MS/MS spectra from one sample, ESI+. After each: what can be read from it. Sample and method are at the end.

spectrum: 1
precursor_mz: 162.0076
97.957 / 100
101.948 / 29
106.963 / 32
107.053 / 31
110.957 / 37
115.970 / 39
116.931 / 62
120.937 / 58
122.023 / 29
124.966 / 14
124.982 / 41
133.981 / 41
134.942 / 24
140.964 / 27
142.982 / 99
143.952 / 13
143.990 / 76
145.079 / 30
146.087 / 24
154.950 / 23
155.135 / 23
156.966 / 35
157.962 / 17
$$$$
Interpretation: Likely inorganic or metal-containing ion. Elutes at 4.5 min.

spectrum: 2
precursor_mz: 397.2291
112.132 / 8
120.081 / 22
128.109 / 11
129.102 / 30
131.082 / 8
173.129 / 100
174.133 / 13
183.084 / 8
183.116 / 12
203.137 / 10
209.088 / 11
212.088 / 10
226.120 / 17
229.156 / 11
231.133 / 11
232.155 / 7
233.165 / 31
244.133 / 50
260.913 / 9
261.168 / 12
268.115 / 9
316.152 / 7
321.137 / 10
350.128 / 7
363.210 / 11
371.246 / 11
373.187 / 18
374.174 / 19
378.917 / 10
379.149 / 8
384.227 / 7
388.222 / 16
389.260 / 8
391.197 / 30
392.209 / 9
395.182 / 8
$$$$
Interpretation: Formula: undetermined. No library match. Elutes at 3.4 min.

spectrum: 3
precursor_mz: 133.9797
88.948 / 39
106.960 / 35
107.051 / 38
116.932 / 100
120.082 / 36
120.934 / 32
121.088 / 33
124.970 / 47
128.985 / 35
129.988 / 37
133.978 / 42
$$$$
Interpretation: Likely inorganic or metal-containing ion. Elutes at 4.5 min.

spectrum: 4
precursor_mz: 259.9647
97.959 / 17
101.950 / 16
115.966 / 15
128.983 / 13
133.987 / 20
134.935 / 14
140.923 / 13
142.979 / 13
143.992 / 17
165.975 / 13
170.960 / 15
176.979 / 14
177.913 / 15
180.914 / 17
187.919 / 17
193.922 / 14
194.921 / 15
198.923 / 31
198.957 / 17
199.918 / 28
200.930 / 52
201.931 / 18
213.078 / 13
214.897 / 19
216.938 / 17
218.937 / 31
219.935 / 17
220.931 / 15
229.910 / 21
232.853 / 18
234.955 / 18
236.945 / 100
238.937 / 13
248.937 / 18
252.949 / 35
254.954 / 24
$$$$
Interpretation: Likely inorganic or metal-containing ion. Elutes at 4.6 min.

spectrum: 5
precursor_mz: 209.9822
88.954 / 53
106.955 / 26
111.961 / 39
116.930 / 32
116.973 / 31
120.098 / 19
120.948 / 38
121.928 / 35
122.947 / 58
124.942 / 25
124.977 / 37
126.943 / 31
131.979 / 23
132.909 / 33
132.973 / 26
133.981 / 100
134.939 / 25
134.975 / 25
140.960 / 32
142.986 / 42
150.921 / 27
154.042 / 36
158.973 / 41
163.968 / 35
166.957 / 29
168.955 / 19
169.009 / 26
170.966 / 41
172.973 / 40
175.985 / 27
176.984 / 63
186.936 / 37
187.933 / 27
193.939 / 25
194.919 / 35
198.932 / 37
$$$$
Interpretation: Likely inorganic or metal-containing ion. Elutes at 4.6 min.

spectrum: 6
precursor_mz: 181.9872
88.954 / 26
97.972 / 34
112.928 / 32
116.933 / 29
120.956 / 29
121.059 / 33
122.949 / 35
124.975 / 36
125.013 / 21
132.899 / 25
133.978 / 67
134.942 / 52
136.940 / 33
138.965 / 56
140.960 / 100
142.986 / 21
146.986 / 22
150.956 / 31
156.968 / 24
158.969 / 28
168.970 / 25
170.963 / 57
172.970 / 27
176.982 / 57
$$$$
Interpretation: Likely inorganic or metal-containing ion. Elutes at 4.7 min.

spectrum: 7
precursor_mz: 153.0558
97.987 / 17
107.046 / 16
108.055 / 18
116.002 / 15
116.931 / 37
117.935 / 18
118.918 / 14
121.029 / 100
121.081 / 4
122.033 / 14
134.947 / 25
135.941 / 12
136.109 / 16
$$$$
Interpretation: Ion C8H9O3+, likely [M+H]+ of C8H8O3; structure open. Much of the strong signal is not assigned to this ion. Elutes at 3.5 min.

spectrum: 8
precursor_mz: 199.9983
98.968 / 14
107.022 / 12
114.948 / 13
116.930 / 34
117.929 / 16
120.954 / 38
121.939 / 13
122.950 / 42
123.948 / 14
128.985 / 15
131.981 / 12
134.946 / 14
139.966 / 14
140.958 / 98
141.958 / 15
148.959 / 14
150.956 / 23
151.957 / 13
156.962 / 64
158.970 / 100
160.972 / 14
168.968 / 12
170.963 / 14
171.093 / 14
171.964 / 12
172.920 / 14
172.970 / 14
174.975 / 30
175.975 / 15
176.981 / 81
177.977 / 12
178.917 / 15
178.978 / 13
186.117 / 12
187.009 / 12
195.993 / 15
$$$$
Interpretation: Likely inorganic or metal-containing ion. Elutes at 3.4 min.

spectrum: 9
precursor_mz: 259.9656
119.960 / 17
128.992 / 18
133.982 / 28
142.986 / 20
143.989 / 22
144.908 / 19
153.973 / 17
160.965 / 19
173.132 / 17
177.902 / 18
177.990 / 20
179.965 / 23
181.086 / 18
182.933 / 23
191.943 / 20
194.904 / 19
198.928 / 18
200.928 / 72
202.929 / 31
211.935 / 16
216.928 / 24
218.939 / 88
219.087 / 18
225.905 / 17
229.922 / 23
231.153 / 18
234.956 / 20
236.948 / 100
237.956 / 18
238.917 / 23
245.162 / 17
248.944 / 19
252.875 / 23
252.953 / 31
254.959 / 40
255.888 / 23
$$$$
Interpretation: Likely inorganic or metal-containing ion. Elutes at 4.6 min.

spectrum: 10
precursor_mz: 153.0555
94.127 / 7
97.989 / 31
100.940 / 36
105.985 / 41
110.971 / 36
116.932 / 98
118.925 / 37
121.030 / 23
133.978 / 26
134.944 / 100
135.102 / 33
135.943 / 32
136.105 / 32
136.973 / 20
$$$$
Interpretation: The ion is C8H9O3+. A better scan would help confirm this. Much of the strong signal is not assigned to this ion. Elutes at 3.5 min.

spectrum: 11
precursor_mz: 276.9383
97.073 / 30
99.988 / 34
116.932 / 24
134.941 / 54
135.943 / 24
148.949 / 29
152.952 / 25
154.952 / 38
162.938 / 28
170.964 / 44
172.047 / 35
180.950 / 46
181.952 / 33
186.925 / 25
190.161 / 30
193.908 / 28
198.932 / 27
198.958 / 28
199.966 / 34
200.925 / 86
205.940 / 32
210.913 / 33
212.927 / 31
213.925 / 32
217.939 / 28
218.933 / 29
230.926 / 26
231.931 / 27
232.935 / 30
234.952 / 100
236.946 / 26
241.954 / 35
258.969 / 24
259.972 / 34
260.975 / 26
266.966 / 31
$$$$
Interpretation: Likely inorganic or metal-containing ion. Elutes at 4.6 min.

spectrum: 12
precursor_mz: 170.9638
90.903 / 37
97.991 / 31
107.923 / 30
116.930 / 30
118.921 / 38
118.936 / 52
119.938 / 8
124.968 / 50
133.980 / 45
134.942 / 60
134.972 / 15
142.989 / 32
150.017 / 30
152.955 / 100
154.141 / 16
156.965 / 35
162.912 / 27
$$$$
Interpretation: Likely inorganic or metal-containing ion. Elutes at 4.6 min.

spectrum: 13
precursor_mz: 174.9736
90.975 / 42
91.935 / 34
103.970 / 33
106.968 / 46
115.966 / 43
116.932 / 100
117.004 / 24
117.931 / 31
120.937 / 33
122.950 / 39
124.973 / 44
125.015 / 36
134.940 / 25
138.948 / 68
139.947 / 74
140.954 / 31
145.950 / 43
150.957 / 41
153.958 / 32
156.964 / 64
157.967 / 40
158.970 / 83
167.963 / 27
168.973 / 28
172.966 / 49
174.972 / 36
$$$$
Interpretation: Likely inorganic or metal-containing ion. Elutes at 4.5 min.

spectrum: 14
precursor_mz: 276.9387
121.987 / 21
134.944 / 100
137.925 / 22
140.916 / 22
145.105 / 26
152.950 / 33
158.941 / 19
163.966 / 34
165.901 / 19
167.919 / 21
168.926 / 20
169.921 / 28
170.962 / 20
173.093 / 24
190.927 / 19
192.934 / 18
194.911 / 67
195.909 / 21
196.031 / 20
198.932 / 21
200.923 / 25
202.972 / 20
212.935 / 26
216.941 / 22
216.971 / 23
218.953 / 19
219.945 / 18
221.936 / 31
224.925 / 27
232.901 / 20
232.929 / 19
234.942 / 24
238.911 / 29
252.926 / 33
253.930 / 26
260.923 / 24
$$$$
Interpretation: Best ion formula, uncertain: C6H7NaO5PS2+. Much of the strong signal is not assigned to this ion. Elutes at 4.6 min.

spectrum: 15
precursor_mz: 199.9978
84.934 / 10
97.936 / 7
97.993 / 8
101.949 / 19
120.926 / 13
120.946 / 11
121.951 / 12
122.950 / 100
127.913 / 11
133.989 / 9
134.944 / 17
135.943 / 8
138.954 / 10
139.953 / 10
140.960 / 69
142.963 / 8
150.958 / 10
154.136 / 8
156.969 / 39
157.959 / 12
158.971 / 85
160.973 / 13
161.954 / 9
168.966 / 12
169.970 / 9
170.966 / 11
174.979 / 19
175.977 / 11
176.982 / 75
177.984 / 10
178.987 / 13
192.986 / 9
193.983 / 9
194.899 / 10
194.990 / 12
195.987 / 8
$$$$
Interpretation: Likely inorganic or metal-containing ion. Elutes at 4.5 min.

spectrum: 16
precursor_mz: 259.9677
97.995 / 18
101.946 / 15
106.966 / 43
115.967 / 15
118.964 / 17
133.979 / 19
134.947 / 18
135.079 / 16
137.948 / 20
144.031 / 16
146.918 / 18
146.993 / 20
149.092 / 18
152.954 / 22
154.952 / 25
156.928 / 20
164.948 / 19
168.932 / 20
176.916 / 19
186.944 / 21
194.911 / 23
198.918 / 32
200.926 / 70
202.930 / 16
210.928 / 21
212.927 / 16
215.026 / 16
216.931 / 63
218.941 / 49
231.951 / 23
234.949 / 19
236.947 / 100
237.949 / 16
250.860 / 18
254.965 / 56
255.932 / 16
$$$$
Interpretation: Likely inorganic or metal-containing ion. Elutes at 4.6 min.

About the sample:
Source: Homo sapiens
Mass spectrometer: maXis
Preparation in this study: Mucus samples analysed by UPLC-MS/MS on a maXis QTOF instrument.
Material: sinus mucus
Data set: CF sinusitis samples
Keywords: cystic fibrosis, sinusitis, sputum
Repository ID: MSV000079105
